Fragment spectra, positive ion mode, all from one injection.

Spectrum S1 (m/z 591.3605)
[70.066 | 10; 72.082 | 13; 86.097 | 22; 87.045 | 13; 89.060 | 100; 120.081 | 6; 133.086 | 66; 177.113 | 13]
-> By mass alone: 120.081 C8H10N+, 89.060 C4H9O2+, 87.045 C4H7O2+, 86.097 C5H12N+, 72.082 C4H10N+, 70.066 C4H8N+. It comes off at 462 s.

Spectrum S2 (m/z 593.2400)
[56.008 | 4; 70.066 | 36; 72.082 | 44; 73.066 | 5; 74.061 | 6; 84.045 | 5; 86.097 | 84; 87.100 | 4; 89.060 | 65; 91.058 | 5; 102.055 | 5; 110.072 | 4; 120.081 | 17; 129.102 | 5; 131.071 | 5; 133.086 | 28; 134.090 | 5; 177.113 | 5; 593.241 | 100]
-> By mass alone: 120.081 C8H10N+, 102.055 C4H8NO2+, 89.060 C4H9O2+, 86.097 C5H12N+, 84.045 C4H6NO+, 74.061 C3H8NO+, 73.066 C4H9O+, 72.082 C4H10N+, 70.066 C4H8N+. Ranked ion formulas (unconfirmed): C21H41N2O17+, score 0.20. It comes off at 463 s.

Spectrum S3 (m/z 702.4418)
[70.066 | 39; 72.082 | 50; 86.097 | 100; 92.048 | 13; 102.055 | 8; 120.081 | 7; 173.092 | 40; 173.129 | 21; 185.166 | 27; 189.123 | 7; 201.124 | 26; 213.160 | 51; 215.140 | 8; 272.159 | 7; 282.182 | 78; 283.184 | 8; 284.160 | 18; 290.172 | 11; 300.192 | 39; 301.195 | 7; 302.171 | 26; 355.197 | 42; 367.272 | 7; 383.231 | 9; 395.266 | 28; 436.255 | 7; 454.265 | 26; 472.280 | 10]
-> By mass alone: 120.081 C8H10N+, 102.055 C4H8NO2+, 86.097 C5H12N+, 72.082 C4H10N+, 70.066 C4H8N+. It comes off at 464 s.

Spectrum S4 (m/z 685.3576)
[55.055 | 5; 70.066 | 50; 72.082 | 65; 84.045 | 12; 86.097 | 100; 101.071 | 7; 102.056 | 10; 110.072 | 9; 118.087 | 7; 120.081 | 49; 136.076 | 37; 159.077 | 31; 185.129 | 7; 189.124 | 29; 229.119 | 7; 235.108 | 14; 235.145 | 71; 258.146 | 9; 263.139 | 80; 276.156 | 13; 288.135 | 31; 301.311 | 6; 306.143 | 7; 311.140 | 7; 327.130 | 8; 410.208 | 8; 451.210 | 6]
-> By mass alone: 159.077 C6H11N2O3+, 120.081 C8H10N+, 118.087 C5H12NO2+, 102.056 C4H8NO2+, 101.071 C4H9N2O+, 86.097 C5H12N+, 84.045 C4H6NO+, 72.082 C4H10N+, 70.066 C4H8N+. It comes off at 465 s.

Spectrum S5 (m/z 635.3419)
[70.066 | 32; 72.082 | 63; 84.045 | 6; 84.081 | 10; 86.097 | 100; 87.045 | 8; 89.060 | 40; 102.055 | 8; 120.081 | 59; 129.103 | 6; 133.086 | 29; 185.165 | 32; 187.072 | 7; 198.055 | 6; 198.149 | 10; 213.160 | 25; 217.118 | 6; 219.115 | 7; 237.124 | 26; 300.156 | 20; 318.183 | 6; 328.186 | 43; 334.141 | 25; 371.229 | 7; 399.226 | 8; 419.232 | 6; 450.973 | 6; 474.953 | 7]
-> By mass alone: 120.081 C8H10N+, 102.055 C4H8NO2+, 89.060 C4H9O2+, 87.045 C4H7O2+, 86.097 C5H12N+, 84.081 C5H10N+, 84.045 C4H6NO+, 72.082 C4H10N+, 70.066 C4H8N+. It comes off at 465 s.

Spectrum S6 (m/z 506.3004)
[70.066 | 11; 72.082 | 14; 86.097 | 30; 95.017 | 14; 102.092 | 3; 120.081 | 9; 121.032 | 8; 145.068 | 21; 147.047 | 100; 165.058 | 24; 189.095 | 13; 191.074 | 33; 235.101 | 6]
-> By mass alone: 120.081 C8H10N+, 86.097 C5H12N+, 72.082 C4H10N+, 70.066 C4H8N+. It comes off at 465 s.

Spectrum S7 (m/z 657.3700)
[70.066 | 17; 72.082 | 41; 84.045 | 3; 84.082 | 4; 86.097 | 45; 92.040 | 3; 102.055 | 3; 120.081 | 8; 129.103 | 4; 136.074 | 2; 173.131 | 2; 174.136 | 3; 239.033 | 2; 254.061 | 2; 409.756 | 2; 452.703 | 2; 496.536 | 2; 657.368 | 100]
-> By mass alone: 120.081 C8H10N+, 102.055 C4H8NO2+, 86.097 C5H12N+, 84.082 C5H10N+, 84.045 C4H6NO+, 72.082 C4H10N+, 70.066 C4H8N+. It comes off at 468 s.

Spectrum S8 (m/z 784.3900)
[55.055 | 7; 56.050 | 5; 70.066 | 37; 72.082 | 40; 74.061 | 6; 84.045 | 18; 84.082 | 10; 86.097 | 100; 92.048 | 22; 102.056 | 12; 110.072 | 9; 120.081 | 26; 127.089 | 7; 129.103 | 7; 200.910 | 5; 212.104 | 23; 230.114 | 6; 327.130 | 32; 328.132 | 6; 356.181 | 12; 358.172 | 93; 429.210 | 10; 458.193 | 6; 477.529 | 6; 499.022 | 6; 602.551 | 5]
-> By mass alone: 120.081 C8H10N+, 102.056 C4H8NO2+, 86.097 C5H12N+, 84.082 C5H10N+, 84.045 C4H6NO+, 74.061 C3H8NO+, 72.082 C4H10N+, 70.066 C4H8N+, 55.055 C4H7+. It comes off at 468 s.

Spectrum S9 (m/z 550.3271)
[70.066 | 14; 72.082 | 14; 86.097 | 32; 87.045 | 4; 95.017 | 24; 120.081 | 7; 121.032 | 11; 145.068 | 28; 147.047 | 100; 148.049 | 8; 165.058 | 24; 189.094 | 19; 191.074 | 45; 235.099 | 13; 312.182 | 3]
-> By mass alone: 120.081 C8H10N+, 86.097 C5H12N+, 72.082 C4H10N+, 70.066 C4H8N+. It comes off at 470 s.

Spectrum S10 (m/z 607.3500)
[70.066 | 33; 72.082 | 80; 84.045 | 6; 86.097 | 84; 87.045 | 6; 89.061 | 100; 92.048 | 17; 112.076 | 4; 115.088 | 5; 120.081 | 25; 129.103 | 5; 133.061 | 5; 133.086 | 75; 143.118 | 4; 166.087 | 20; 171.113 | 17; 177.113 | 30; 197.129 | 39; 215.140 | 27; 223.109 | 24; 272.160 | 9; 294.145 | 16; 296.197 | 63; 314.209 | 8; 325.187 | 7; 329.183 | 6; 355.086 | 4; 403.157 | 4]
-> By mass alone: 120.081 C8H10N+, 115.088 C5H11N2O+, 89.061 C4H9O2+, 87.045 C4H7O2+, 86.097 C5H12N+, 84.045 C4H6NO+, 72.082 C4H10N+, 70.066 C4H8N+. It comes off at 470 s.

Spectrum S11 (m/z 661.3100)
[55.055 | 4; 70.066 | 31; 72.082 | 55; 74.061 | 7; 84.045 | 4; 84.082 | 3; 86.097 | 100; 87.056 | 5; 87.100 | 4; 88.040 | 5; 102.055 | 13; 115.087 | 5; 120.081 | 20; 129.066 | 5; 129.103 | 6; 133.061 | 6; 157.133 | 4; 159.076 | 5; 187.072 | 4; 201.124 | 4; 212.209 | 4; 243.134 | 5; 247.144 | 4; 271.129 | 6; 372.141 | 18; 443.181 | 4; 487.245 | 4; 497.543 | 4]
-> By mass alone: 120.081 C8H10N+, 102.055 C4H8NO2+, 86.097 C5H12N+, 74.061 C3H8NO+, 72.082 C4H10N+, 70.066 C4H8N+. It comes off at 470 s.

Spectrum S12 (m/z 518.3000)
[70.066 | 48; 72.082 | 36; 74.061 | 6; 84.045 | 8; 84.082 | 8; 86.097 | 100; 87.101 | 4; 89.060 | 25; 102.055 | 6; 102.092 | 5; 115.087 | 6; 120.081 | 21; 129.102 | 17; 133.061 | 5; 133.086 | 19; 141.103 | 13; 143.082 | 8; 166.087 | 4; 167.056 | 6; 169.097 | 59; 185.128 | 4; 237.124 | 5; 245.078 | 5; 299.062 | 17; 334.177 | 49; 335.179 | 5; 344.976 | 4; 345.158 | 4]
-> By mass alone: 143.082 C6H11N2O2+, 120.081 C8H10N+, 115.087 C5H11N2O+, 102.055 C4H8NO2+, 89.060 C4H9O2+, 86.097 C5H12N+, 84.082 C5H10N+, 84.045 C4H6NO+, 74.061 C3H8NO+, 72.082 C4H10N+, 70.066 C4H8N+. It comes off at 471 s.

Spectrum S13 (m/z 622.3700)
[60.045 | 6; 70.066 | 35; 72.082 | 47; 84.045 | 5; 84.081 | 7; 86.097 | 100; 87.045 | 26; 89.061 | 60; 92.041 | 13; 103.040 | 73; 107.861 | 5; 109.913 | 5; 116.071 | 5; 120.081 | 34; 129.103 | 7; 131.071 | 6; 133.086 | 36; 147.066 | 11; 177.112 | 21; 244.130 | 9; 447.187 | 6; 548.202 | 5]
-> By mass alone: 120.081 C8H10N+, 103.040 C4H7O3+, 89.061 C4H9O2+, 87.045 C4H7O2+, 86.097 C5H12N+, 84.081 C5H10N+, 84.045 C4H6NO+, 72.082 C4H10N+, 70.066 C4H8N+, 60.045 C2H6NO+. It comes off at 471 s.

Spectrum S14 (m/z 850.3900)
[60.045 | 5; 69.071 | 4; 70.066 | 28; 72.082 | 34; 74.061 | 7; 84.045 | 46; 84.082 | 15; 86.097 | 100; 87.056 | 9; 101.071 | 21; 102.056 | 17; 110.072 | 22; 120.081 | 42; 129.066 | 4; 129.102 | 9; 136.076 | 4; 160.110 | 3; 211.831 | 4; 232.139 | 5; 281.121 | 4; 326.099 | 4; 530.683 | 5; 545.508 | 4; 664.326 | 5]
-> By mass alone: 120.081 C8H10N+, 102.056 C4H8NO2+, 101.071 C4H9N2O+, 87.056 C3H7N2O+, 86.097 C5H12N+, 84.082 C5H10N+, 84.045 C4H6NO+, 74.061 C3H8NO+, 72.082 C4H10N+, 70.066 C4H8N+. It comes off at 471 s.

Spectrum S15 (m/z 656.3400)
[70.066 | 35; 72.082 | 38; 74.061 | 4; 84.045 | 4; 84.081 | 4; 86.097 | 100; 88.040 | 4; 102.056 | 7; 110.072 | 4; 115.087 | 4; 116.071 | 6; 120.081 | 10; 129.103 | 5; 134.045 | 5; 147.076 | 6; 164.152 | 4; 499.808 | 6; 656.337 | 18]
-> By mass alone: 147.076 C5H11N2O3+, 120.081 C8H10N+, 116.071 C5H10NO2+, 102.056 C4H8NO2+, 86.097 C5H12N+, 72.082 C4H10N+, 70.066 C4H8N+. It comes off at 472 s.

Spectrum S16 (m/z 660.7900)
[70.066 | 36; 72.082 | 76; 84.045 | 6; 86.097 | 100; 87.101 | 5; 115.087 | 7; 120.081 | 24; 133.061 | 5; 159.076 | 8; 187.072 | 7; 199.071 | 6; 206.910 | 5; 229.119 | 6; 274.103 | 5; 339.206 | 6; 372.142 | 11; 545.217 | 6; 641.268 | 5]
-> By mass alone: 120.081 C8H10N+, 115.087 C5H11N2O+, 86.097 C5H12N+, 84.045 C4H6NO+, 72.082 C4H10N+, 70.066 C4H8N+. It comes off at 472 s.

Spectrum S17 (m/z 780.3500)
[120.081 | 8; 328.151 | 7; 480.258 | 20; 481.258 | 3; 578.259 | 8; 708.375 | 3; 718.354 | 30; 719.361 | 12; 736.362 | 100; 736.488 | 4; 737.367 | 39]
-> Losses from the precursor: CO2 to 736.362. By mass alone: 120.081 C8H10N+. It comes off at 473 s.

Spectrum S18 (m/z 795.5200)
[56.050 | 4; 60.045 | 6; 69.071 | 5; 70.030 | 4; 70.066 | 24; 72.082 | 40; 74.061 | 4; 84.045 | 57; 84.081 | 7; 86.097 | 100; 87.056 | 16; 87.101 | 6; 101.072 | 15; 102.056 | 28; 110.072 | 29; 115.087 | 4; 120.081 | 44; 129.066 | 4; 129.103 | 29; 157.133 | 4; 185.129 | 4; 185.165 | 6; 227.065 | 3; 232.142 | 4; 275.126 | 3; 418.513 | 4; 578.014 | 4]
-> By mass alone: 120.081 C8H10N+, 102.056 C4H8NO2+, 101.072 C4H9N2O+, 87.056 C3H7N2O+, 86.097 C5H12N+, 84.081 C5H10N+, 84.045 C4H6NO+, 72.082 C4H10N+, 70.066 C4H8N+, 60.045 C2H6NO+. It comes off at 473 s.

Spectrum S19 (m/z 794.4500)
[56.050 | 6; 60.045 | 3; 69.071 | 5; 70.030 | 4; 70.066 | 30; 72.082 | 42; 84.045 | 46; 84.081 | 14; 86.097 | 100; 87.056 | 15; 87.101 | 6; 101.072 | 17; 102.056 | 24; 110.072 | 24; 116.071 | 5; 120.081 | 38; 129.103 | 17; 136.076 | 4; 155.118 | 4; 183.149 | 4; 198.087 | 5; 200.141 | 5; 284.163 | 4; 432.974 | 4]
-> By mass alone: 120.081 C8H10N+, 102.056 C4H8NO2+, 101.072 C4H9N2O+, 87.056 C3H7N2O+, 86.097 C5H12N+, 84.081 C5H10N+, 84.045 C4H6NO+, 72.082 C4H10N+, 70.066 C4H8N+, 56.050 C3H6N+. It comes off at 473 s.

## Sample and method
Source: Nostoc punctiforme
Mass spectrometer: Q Exactive
Preparation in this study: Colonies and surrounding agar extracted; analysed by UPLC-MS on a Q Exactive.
Extract: colony and surrounding agar
Strain: ATCC 29133 (PCC 73102)
Genotype: pks2 knockout
Project: Nostoc punctiforme ATCC 29133
